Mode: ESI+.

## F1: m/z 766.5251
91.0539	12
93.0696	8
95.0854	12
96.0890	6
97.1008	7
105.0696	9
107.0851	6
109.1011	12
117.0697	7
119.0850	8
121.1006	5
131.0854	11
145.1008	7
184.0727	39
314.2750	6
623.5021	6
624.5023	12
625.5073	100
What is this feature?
Ion formula probably C43H75NO8P+. The selected precursor is its M+2 isotope peak. Retention time: 3117 s.

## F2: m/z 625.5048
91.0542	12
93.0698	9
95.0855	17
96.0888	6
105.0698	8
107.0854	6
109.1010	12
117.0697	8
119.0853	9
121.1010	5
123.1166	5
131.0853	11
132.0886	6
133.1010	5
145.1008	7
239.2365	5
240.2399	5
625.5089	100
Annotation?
Small ions: 145.1008 C11H13+, 133.1010 C10H13+, 131.0853 C10H11+, 123.1166 C9H15+, 121.1010 C9H13+, 119.0853 C9H11+, 117.0697 C9H9+, 109.1010 C8H13+, 107.0854 C8H11+, 105.0698 C8H9+, 95.0855 C7H11+, 93.0698 C7H9+, 91.0542 C7H7+. No confident formula. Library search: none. Retention time: 3127 s.

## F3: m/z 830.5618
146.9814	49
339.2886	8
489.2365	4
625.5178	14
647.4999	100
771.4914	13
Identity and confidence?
C46H82NNaO8P+; most likely C46H82NO8P as [M+Na]+. No structure assigned. Likely class: Glycerophospholipids. Retention time: 3139 s.
Assigned peaks: 771.4914: C43H73NaO8P+ (C3H9N lost); 489.2365: C25H39NaO6P+; 339.2886: C21H39O3+; 146.9814: C2H5NaO4P+

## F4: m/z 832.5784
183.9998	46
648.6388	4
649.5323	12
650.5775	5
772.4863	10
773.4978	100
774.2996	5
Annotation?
Ion formula probably C48H83NO8P+. A better scan would help confirm this. Retention time: 3140 s.

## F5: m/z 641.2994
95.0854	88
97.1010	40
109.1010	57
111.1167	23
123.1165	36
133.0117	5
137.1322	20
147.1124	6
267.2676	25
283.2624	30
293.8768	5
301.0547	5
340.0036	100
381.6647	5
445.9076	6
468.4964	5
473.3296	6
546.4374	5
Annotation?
Small ions: 147.1124 C6H15N2O2+, 137.1322 C10H17+, 123.1165 C9H15+, 111.1167 C8H15+, 109.1010 C8H13+, 97.1010 C7H13+, 95.0854 C7H11+. No confident formula. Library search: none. Retention time: 3142 s.

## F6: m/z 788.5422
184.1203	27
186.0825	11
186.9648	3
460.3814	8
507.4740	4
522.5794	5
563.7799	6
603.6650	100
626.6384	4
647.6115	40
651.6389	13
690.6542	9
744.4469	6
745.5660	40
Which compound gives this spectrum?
Ion formula probably C42H79NO10P+. A better scan would help confirm this. Much of the strong signal is not assigned to this ion. Retention time: 3152 s.

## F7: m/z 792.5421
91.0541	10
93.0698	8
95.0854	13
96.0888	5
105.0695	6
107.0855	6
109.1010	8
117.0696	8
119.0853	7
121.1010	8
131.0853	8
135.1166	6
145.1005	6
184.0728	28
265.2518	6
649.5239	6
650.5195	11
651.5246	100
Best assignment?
Neutral losses: C2H8NO4P to 651.5246. Small ions: 145.1005 C11H13+, 135.1166 C10H15+, 131.0853 C10H11+, 121.1010 C9H13+, 119.0853 C9H11+, 117.0696 C9H9+, 109.1010 C8H13+, 107.0855 C8H11+, 105.0695 C8H9+, 95.0854 C7H11+, 93.0698 C7H9+, 91.0541 C7H7+. No confident formula. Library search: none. Retention time: 3155 s.

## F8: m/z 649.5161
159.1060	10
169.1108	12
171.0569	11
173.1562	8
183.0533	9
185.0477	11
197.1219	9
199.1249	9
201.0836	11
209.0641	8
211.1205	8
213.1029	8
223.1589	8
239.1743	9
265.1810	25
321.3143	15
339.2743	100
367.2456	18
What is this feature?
Ion formula probably C43H69O4+. A better scan would help confirm this. Much of the strong signal is not assigned to this ion. Retention time: 3156 s.

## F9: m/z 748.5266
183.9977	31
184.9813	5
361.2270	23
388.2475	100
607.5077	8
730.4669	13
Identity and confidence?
C43H75NO7P+; most likely C43H74NO7P as [M+H]+. No structure assigned. A better scan would help confirm this. Retention time: 3157 s.
Assigned peaks: 607.5077: C41H67O3+; 388.2475: C23H34NO4+

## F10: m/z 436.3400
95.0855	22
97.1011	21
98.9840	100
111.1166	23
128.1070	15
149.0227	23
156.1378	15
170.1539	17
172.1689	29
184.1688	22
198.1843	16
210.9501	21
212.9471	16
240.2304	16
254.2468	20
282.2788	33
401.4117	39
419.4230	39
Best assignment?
Small ions: 170.1539 C10H20NO+, 128.1070 C7H14NO+, 111.1166 C8H15+, 97.1011 C7H13+, 95.0855 C7H11+. No confident formula. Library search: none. Retention time: 3167 s.

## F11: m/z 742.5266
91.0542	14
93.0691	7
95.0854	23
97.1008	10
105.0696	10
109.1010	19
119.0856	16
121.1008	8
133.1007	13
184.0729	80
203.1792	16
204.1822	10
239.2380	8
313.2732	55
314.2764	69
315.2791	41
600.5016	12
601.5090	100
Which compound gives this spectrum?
Neutral losses: C2H8NO4P to 601.5090. Small ions: 133.1007 C10H13+, 121.1008 C9H13+, 119.0856 C9H11+, 109.1010 C8H13+, 105.0696 C8H9+, 97.1008 C7H13+, 95.0854 C7H11+, 93.0691 C7H9+, 91.0542 C7H7+. No confident formula. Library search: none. Retention time: 3169 s.

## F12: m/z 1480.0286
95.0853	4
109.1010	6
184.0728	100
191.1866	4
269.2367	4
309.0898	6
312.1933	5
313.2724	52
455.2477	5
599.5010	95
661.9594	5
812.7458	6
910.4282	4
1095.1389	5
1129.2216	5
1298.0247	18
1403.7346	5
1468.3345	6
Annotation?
Probably PE 36:4, C41H74NO8P, as [2M+H]+. Another ion of the same compound would help confirm this. Retention time: 3172 s.
Assigned peaks: 313.2724: C19H37O3+; 312.1933: C13H31NO5P+; 184.0728: C5H15NO4P+; 109.1010: C8H13+; 95.0853: C7H11+

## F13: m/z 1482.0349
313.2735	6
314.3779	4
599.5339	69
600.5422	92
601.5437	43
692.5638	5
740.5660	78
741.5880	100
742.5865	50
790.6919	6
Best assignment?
Ion formula probably C83H151O17P2+. A better scan would help confirm this. Much of the strong signal is not assigned to this ion. Retention time: 3174 s.

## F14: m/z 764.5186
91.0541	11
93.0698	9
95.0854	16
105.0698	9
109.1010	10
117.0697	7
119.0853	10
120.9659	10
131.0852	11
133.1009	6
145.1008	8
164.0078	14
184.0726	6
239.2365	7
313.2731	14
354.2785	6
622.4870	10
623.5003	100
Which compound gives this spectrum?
Ion formula C43H75NO8P+; adduct and structure open. Retention time: 3178 s.

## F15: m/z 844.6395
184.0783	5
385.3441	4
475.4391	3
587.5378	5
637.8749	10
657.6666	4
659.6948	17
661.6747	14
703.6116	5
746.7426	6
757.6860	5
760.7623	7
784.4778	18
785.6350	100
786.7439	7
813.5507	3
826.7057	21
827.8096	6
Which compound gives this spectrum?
Ion formula probably C47H91NO9P+. A better scan would help confirm this. Retention time: 3185 s.

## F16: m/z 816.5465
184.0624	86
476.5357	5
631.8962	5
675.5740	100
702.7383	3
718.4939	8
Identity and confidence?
Ion formula probably C47H79NO8P+. A better scan would help confirm this. Retention time: 3192 s.

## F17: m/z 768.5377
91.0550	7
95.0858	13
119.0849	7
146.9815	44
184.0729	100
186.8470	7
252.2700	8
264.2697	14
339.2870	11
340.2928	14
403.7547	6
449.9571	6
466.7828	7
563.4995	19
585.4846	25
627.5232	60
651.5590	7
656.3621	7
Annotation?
Neutral losses: C2H8NO4P to 627.5232. Small ions: 119.0849 C9H11+, 95.0858 C7H11+. No confident formula. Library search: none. Retention time: 3192 s.

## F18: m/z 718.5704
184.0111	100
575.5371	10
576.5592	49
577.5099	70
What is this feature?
Ion formula probably C40H81NO7P+. A better scan would help confirm this. Retention time: 3197 s.

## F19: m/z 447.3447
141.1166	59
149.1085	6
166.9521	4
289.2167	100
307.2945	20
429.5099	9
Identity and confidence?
Ion formula probably C28H47O4+. Retention time: 3197 s.
Assigned peaks: 289.2167: C19H29O2+

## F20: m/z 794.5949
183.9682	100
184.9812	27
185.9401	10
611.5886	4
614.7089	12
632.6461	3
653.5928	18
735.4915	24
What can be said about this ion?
Ion formula probably C46H83NO7P+. The selected precursor is its M+2 isotope peak. Retention time: 3203 s.

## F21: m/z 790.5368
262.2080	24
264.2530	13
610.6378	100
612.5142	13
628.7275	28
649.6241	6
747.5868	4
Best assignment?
Ion formula probably C45H77NO8P+. A better scan would help confirm this. Much of the strong signal is not assigned to this ion. Retention time: 3204 s.

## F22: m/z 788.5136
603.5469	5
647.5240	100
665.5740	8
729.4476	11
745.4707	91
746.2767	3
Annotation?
Ion formula probably C43H76NNaO8P+. A better scan would help confirm this. Retention time: 3215 s.

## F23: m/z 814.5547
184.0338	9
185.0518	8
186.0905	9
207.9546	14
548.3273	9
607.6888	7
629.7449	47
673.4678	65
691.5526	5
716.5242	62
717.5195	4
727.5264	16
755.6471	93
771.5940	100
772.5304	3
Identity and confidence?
Ion formula probably C44H81NO10P+. Much of the strong signal is not assigned to this ion. Retention time: 3223 s.

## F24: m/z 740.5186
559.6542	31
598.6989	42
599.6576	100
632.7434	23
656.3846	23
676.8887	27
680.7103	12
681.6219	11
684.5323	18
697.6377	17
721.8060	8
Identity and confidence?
Ion formula probably C41H75NO8P+. Retention time: 3223 s.

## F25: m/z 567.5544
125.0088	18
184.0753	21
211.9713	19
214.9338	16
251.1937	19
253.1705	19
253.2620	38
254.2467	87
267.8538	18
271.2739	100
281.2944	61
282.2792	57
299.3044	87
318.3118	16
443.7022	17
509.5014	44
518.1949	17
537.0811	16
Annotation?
Ranked ion formulas (unconfirmed): C34H71N4O2+ (67% of fragment height). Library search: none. Retention time: 3227 s.

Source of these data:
Species: Mus musculus
Acquired on: LTQ Orbitrap Velos
Study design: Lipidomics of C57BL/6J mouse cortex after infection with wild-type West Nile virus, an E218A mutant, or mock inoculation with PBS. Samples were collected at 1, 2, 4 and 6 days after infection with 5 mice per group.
Extract: MPLEx chloroform/methanol, lipid phase
Method: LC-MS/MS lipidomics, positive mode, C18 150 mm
Treatment: wild-type West Nile virus
Time: 2 days
Material: brain cortex
Strain: C57BL/6J
Title: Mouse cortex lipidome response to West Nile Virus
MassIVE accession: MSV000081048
